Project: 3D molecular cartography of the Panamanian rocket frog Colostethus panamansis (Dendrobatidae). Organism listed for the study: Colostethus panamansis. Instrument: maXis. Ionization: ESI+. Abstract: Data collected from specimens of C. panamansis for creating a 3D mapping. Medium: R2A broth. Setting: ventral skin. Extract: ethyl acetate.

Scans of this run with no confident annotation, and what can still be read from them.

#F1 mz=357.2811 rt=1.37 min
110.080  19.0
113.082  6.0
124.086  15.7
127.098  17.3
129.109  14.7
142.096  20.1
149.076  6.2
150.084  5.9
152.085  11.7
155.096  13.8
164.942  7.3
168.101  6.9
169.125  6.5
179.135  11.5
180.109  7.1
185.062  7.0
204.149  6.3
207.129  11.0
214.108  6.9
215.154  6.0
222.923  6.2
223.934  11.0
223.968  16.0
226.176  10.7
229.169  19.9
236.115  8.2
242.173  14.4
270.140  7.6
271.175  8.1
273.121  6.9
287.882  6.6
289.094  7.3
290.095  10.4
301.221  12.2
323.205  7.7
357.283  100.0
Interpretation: Losses from the precursor: C4H8 to 301.221.

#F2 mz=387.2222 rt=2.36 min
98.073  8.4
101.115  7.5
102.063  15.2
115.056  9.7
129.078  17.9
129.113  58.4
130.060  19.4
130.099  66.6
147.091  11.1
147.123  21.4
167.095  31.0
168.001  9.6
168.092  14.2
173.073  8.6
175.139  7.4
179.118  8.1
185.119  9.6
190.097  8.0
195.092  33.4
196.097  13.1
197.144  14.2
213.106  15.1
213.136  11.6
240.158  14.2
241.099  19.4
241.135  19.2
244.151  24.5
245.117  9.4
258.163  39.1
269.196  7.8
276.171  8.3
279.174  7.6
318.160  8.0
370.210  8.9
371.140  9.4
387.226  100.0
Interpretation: Small ions: 147.123 C5H15N4O+. Candidate ion formulas, none certain: C17H31N4O6+ 0.11.

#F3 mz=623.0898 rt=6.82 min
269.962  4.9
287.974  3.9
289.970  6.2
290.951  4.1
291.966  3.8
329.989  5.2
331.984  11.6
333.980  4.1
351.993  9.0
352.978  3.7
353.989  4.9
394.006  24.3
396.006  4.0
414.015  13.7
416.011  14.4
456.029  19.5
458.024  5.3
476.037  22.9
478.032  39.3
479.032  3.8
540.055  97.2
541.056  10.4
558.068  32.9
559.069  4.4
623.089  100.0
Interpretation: Candidate ion formulas, none certain: C18H29N2O18P2+ 0.11.

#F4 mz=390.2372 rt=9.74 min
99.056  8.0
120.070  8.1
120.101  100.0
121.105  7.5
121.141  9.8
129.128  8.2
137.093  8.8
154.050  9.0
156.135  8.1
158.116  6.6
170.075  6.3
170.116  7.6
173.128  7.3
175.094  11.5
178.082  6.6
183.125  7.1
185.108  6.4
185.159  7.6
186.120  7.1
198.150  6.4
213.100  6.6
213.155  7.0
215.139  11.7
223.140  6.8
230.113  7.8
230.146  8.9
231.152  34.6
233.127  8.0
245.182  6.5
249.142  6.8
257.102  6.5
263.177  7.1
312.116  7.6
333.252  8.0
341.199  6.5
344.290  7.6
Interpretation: Small ions: 120.101 C5H14NO2+, 99.056 C4H7N2O+.

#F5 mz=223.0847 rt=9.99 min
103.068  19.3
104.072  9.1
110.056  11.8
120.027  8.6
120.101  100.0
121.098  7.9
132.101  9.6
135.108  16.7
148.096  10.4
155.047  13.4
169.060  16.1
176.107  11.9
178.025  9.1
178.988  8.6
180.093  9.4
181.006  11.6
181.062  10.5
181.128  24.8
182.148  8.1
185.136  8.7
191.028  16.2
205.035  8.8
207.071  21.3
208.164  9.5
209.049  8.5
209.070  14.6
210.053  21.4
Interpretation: Small ions: 148.096 C6H14NO3+, 120.101 C5H14NO2+.

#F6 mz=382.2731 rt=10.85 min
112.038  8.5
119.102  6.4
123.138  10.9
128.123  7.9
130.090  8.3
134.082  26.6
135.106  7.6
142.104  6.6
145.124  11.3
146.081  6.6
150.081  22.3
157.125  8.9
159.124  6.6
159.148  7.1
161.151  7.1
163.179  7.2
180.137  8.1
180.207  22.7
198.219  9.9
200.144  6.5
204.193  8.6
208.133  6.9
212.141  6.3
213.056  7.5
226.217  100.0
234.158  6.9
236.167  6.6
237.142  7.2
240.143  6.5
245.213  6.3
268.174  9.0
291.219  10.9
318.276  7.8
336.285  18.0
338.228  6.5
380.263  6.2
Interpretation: Candidate ion formulas, none certain: C18H41NO5P+ 0.15.

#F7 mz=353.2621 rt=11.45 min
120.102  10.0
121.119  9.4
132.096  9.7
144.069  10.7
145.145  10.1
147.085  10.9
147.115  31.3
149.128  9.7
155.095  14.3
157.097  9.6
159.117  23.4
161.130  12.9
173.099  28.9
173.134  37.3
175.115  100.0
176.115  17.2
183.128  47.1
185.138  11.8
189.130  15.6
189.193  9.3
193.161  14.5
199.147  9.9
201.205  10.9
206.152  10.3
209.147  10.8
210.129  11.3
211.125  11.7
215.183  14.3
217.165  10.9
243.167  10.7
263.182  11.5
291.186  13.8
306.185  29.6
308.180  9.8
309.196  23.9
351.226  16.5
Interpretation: Small ions: 145.145 C6H17N4+, 120.102 C5H14NO2+.
